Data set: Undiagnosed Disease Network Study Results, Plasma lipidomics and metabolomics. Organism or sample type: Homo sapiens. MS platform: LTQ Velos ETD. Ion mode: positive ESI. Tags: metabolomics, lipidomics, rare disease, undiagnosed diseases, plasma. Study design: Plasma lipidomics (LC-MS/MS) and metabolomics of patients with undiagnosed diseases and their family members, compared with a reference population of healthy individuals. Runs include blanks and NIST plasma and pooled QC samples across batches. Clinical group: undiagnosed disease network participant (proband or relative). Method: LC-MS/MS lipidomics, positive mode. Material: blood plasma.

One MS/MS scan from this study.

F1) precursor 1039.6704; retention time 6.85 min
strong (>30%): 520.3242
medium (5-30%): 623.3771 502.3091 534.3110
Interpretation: Best ion formula, uncertain: C52H101N2O14P2+. A better scan would help confirm this. Some main peaks are unassigned, so the spectrum may be mixed.
